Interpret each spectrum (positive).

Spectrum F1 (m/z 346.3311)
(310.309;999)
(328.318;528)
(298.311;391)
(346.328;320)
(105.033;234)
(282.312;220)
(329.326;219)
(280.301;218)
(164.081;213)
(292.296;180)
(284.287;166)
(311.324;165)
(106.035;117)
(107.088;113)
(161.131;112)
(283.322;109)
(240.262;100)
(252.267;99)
Neutral losses: 2 H2O to 310.309. The ion is C20H44NO3+. RT = 6.1 min

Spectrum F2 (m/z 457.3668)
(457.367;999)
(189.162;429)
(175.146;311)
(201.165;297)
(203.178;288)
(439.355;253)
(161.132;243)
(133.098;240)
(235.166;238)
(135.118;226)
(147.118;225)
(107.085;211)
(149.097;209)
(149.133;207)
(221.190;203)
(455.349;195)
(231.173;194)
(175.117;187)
The ion is C30H49O3+. RT = 6.3 min

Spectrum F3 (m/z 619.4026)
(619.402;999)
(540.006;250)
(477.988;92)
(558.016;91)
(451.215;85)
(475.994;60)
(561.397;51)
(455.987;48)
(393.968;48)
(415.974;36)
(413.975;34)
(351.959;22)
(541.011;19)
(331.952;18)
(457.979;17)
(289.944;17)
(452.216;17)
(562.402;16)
Ion formula probably C30H60NaO11+. RT = 6.4 min

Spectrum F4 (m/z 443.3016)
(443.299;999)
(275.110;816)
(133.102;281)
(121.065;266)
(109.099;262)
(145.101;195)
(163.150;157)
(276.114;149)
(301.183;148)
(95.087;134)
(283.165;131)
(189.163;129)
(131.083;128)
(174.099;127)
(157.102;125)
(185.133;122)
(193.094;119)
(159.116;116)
Fragments with one fitting formula: 159.116 C12H15+, 145.101 C11H13+, 133.102 C10H13+. No formula scored well. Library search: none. RT = 6.5 min

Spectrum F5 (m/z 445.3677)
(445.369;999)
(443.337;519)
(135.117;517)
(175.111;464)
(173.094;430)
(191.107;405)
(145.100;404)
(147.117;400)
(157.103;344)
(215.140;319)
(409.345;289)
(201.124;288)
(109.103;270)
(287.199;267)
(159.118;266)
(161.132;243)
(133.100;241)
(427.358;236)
Neutral losses: H2O to 427.358, 2 H2O to 409.345. The ion is C29H49O3+. RT = 6.6 min

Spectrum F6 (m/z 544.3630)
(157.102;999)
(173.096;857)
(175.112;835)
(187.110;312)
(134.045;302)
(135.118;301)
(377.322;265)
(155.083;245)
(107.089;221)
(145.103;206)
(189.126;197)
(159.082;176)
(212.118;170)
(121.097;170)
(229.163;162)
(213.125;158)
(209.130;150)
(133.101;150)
Ion formula probably C32H50NO6+. This scan alone may not settle the call. RT = 6.7 min

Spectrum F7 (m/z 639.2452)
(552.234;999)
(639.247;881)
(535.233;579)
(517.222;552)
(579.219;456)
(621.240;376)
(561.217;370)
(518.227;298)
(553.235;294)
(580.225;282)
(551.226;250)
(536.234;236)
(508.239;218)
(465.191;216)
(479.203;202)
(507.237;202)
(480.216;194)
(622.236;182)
Ion C35H35N4O8+, likely [M+H]+ of C35H34N4O8; structure open. RT = 6.8 min

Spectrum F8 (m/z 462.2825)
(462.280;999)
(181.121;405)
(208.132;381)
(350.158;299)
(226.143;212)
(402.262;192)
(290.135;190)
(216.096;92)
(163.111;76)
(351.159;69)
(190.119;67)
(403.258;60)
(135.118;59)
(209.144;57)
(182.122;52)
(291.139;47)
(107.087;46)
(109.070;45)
Neutral losses: C2H4O2 to 402.262. Ion formula probably C24H41NNaO6+. RT = 6.8 min

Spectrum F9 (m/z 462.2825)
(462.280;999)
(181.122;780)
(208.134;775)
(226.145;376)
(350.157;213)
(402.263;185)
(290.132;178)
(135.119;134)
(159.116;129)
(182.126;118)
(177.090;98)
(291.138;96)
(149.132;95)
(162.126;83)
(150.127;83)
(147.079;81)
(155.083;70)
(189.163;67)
Neutral losses: C2H4O2 to 402.263. Ion formula probably C24H41NNaO6+. RT = 6.8 min

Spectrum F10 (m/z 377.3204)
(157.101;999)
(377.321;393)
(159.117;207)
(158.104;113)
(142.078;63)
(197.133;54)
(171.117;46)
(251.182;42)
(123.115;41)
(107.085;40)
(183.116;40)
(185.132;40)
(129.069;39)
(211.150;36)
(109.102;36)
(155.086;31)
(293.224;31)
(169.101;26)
Ion formula probably C28H41+. RT = 6.9 min

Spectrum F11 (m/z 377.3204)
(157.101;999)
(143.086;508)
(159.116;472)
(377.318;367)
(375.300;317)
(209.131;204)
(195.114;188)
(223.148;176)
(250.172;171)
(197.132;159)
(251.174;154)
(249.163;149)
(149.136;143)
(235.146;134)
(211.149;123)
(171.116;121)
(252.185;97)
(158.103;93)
Ion formula probably C28H41+. RT = 7.0 min

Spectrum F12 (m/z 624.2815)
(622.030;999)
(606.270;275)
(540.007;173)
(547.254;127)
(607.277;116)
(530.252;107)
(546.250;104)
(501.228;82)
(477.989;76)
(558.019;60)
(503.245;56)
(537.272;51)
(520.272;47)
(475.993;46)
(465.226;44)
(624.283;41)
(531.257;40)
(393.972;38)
Neutral losses: H2O to 606.270. Ion formula probably C35H38N5O6+. This ion alone may not settle the call. Some main peaks are unassigned, so the spectrum may be mixed. RT = 7.0 min

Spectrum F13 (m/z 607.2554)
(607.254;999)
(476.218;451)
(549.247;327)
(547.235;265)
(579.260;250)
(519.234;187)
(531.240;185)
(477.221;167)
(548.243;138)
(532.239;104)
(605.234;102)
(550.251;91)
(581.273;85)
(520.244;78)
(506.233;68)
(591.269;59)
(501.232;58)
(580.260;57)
Neutral losses: CO to 579.260, C2H4O2 to 547.235. Ion formula probably C35H35N4O6+. This scan alone may not settle the call. RT = 7.0 min

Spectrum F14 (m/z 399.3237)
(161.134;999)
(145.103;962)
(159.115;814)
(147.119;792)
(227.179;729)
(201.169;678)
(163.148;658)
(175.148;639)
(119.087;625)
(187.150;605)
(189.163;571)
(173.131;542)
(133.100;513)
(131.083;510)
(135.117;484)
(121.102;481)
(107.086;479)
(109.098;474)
The ion is C27H43O2+. This scan alone may not settle the call. RT = 7.1 min

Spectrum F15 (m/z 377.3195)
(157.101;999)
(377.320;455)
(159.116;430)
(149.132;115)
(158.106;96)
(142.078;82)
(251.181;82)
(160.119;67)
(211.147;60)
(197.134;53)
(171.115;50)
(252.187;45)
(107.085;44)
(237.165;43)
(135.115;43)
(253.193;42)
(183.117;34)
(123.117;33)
Ion formula probably C28H41+. RT = 7.2 min

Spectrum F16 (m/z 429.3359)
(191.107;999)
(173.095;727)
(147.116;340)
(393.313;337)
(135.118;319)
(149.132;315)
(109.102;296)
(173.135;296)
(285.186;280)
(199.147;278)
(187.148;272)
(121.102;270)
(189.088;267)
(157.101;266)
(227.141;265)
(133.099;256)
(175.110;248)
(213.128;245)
The ion is C28H45O3+. This scan alone may not settle the call. RT = 7.2 min

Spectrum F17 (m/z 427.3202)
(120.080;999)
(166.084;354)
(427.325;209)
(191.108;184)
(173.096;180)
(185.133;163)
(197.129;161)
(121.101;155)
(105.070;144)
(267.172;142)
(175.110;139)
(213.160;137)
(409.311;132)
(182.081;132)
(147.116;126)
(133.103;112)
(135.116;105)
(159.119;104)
Neutral losses: H2O to 409.311. Fragments with one fitting formula: 147.116 C11H15+, 121.101 C9H13+, 120.080 C8H10N+, 105.070 C8H9+. Commonly read as 120.080 (phenylalanine immonium), though other structures fit. No formula scored well. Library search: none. RT = 7.4 min

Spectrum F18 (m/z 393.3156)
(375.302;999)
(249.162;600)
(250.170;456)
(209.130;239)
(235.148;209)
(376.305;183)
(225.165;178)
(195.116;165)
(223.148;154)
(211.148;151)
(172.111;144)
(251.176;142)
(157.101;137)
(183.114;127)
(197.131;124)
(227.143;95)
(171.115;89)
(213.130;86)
Ion formula probably C28H41O+. This ion alone may not settle the call. RT = 7.4 min

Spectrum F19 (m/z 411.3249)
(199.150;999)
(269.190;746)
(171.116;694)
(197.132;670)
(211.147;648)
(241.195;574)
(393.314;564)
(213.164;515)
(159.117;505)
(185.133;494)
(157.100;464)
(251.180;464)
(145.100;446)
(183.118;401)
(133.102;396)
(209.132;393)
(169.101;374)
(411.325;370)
Neutral losses: H2O to 393.314. The ion is C28H43O2+. RT = 7.4 min

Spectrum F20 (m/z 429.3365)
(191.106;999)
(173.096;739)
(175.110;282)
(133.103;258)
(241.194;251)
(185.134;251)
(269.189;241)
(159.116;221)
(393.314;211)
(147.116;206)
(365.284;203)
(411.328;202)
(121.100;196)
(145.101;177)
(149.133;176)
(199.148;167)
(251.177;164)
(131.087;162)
Neutral losses: H2O to 411.328. Ion C28H45O3+, likely [M+H]+ of C28H44O3; structure open. RT = 7.4 min.
Structure candidates for C28H44O3 [M+H]+, most likely first: Ergosterol peroxide, CC(C)C(C)C=CC(C)C1CCC2C1(C)CCC1C23C=CC2(CC(O)CCC12C)OO3: 0.24; 3beta,5alpha-dihydroxyergosta-7,22-dien-6-one, CC(C)C(C)C=CC(C)C1CCC2C3=CC(=O)C4(O)CC(O)CCC4(C)C3CCC21C: 0.22; Ananstrep C, CC(C)C(C)C=CC(C)C1CCC2C3=C(CCC21C)C1(C)CCC(O)CC12OC2C3O: 0.07; not listed: 0.47

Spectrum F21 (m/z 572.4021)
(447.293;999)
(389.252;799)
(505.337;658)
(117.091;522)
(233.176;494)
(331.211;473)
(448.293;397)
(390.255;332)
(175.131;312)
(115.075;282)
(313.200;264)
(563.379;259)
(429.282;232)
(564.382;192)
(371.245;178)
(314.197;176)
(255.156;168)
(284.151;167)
No formula scored well. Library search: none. RT = 7.4 min

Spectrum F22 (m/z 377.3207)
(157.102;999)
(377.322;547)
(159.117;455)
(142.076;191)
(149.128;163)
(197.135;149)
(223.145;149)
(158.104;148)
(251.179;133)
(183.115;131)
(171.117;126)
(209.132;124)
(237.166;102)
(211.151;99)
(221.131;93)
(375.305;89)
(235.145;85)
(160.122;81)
Fragments with one fitting formula: 171.117 C13H15+, 159.117 C12H15+, 157.102 C12H13+, 149.128 C6H17N2O2+. Ranked ion formulas (unconfirmed): C28H41+ 0.37. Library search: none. RT = 7.5 min

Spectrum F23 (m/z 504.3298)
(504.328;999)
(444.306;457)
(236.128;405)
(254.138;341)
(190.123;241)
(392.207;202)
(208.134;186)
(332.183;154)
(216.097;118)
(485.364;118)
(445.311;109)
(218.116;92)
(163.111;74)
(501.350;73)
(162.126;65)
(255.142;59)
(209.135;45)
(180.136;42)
Ion formula probably C27H47NNaO6+. RT = 7.6 min

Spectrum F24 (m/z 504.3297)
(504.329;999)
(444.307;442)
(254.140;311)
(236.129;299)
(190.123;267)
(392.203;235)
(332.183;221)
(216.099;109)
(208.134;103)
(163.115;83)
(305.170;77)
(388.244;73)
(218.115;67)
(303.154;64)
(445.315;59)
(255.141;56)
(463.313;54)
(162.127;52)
Neutral losses: C2H4O2 to 444.307. Ion formula probably C27H47NNaO6+. RT = 7.6 min

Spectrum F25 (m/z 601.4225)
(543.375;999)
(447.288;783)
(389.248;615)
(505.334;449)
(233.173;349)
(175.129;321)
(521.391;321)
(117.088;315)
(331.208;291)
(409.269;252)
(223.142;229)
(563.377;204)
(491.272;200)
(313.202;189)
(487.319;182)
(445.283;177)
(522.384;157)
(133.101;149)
Ion formula probably C40H57O4+. This scan alone may not settle the call. Some main peaks are unassigned, so the spectrum may be mixed. RT = 7.7 min

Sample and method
Organism or sample type: Atta texana
Mass spectrometer: maXis
Setting: trash location TT
Method: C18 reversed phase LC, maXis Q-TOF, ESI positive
Extract: dichloromethane-methanol (2:1)
Material: ant trash material
Title: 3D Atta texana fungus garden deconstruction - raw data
